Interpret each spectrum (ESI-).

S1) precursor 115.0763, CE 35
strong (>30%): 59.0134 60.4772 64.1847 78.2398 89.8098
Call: Composition C6H11O2-; not identified further. This scan alone may not settle the call. Some main peaks are unassigned, so the spectrum may be mixed. The spectrum may be mixed. Elutes at 8.0 min.

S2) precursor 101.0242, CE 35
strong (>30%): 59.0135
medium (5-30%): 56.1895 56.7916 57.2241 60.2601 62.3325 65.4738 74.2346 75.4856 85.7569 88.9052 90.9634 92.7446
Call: Composition C4H5O3-; not identified further. This scan alone may not settle the call. Some main peaks are unassigned, so the spectrum may be mixed. The spectrum may be mixed. Elutes at 8.0 min.

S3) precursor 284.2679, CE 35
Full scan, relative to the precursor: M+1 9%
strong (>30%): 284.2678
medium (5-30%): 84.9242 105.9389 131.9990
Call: Best ion formula, uncertain: C18H35O2-. The selected precursor is its M+1 isotope peak. Elutes at 8.0 min.

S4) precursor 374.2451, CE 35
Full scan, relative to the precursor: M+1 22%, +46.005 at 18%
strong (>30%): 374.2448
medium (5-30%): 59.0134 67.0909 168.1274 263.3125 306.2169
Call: Best ion formula, uncertain: C21H32N3O3-. Another ion of the same compound would help confirm this. Elutes at 8.0 min.

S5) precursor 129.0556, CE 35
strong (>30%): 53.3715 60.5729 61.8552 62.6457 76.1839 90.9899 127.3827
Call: Best ion formula, uncertain: C6H9O3-. This scan alone may not settle the call. Some main peaks are unassigned, so the spectrum may be mixed. Elutes at 8.0 min.

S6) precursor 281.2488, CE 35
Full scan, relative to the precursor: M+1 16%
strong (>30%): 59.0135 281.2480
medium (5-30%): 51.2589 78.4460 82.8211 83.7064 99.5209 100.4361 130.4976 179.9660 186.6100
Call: Best ion formula, uncertain: C18H33O2-. This scan alone may not settle the call. Elutes at 8.0 min.

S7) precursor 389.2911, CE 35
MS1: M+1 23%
strong (>30%): 59.0135 [C2H3O2-]
medium (5-30%): 58.4539 61.1727 65.9732 68.6720 72.5512 75.2385 114.4834 312.0470
Call: Composition C21H41O6-; not identified further. Elutes at 8.0 min.

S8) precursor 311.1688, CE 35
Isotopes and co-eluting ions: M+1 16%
strong (>30%): 183.0114 [C8H7O3S-] 311.1683 [C17H27O3S- (precursor)]
medium (5-30%): 59.0134 [C2H3O2-] 66.9826 133.0960 184.0192 [C8H8O3S-•] 251.8541
Call: Likely formula C17H28O3S ([M-H]-, ion C17H27O3S-). This scan alone may not settle the call. Elutes at 8.0 min.
Candidates for C17H28O3S [M-H]-, with the chance of each: 4-undecan-3-ylbenzenesulfonic acid, CCCCCCCCC(CC)c1ccc(S(=O)(=O)O)cc1 (0.05); C11-LAS, CCCCCCC(CCCC)c1ccc(S(=O)(=O)O)cc1 (0.05); 4-undecan-4-ylbenzenesulfonic acid, CCCCCCCC(CCC)c1ccc(S(=O)(=O)O)cc1 (in silico) (0.03); 4-undecylbenzenesulfonic acid, CCCCCCCCCCCc1ccc(S(=O)(=O)O)cc1 (0.03); none of these (0.84)

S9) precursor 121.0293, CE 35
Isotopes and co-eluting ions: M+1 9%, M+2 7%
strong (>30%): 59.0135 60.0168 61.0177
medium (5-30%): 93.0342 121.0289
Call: Likely formula C7H6O2 ([M-H]-, ion C7H5O2-). Elutes at 8.0 min.

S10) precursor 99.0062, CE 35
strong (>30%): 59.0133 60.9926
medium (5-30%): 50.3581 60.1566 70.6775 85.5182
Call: Probably not a sample metabolite as such: salt cluster ion, C2H4O3Na-. This scan alone may not settle the call. The spectrum may be mixed. Elutes at 8.0 min.

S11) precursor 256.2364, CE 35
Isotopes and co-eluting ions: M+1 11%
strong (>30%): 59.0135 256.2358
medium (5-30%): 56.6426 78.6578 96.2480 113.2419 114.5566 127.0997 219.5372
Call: Likely formula C16H32O2 ([M-H]-, ion C16H31O2-). The selected precursor is its M+1 isotope peak. Elutes at 8.0 min.

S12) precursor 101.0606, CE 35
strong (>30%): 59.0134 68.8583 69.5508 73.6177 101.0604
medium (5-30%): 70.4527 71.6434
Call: Composition C5H9O2-; not identified further. This scan alone may not settle the call. Some main peaks are unassigned, so the spectrum may be mixed. The spectrum may be mixed. Elutes at 8.0 min.

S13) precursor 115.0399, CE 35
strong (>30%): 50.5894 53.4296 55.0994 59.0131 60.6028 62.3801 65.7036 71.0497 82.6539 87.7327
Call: Composition C5H7O3-; not identified further. Some main peaks are unassigned, so the spectrum may be mixed. The spectrum may be mixed. Elutes at 8.1 min.

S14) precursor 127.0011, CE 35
strong (>30%): 59.0135 [C2H3O2- (CHNaO2 lost)]
medium (5-30%): 52.2566 53.1474 53.2704 64.7800 73.6584 95.5169 121.9968 122.4820
Call: Best ion formula, uncertain: C3H4NaO4-. Another ion of the same compound would help confirm this. Elutes at 8.1 min.

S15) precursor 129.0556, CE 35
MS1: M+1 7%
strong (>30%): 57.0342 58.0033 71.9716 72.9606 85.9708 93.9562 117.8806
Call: Best ion formula, uncertain: C6H9O3-. This scan alone may not settle the call. Some main peaks are unassigned, so the spectrum may be mixed. Elutes at 8.1 min.

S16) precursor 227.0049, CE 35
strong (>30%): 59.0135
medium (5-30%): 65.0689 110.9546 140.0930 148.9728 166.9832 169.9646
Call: Tentative formulas, best first: C8H8N2O2PS- (61% of fragment height). The spectrum may be mixed. Elutes at 8.1 min.

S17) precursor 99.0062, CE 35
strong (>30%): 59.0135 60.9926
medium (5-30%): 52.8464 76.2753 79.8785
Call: Probably not a sample metabolite as such: salt cluster ion, C2H4O3Na-. This scan alone may not settle the call. The spectrum may be mixed. Elutes at 8.1 min.

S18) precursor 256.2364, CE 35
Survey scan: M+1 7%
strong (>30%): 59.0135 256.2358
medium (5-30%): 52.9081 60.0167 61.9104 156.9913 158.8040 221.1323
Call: Likely formula C16H32O2 ([M-H]-, ion C16H31O2-). The selected precursor is its M+1 isotope peak. Elutes at 8.1 min.

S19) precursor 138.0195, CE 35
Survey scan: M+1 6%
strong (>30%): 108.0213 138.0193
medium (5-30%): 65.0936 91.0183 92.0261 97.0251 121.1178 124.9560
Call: Likely formula C6H5NO3 ([M-H]-, ion C6H4NO3-). Elutes at 8.1 min.

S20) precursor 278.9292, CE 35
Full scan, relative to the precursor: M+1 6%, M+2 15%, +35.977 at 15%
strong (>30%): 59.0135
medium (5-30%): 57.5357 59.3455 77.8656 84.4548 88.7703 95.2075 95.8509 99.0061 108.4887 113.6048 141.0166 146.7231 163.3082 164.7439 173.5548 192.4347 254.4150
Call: Probably not a sample metabolite as such: salt cluster ion, C4H6O8ClNaK-. Elutes at 8.1 min.

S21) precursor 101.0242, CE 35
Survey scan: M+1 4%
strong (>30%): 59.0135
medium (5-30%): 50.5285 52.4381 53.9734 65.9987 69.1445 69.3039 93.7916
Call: Best ion formula, uncertain: C4H5O3-. Some main peaks are unassigned, so the spectrum may be mixed. Elutes at 8.1 min.

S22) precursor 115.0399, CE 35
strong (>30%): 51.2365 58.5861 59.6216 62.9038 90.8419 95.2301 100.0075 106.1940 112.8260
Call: Best ion formula, uncertain: C5H7O3-. This scan alone may not settle the call. Some main peaks are unassigned, so the spectrum may be mixed. The spectrum may be mixed. Elutes at 8.1 min.

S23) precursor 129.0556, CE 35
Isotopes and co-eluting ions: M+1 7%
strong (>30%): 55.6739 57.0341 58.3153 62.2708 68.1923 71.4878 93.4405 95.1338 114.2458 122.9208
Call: Composition C6H9O3-; not identified further. This scan alone may not settle the call. Some main peaks are unassigned, so the spectrum may be mixed. Elutes at 8.2 min.

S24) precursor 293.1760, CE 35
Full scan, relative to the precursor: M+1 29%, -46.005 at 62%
strong (>30%): 220.1466 [C14H20O2-•] 221.1544 [C14H21O2- (C3H4O2 lost)] 236.1051 [C13H16O4-•]
medium (5-30%): 69.0739 96.9691 110.0380 110.8900 113.0250 [C5H5O3-] 134.1426 145.8750 149.9753 216.9089
Call: Composition C17H25O4-; not identified further. This scan alone may not settle the call. Elutes at 8.2 min.

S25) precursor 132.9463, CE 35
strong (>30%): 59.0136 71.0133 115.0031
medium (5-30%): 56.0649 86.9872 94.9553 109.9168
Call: No annotation. Elutes at 8.2 min.

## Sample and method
Species: Vibrio cholerae
Instrument: Thermo Fusion Orbitrap
Material: bacterial cells
Method: hilic neg
Strain: N16961 background
Run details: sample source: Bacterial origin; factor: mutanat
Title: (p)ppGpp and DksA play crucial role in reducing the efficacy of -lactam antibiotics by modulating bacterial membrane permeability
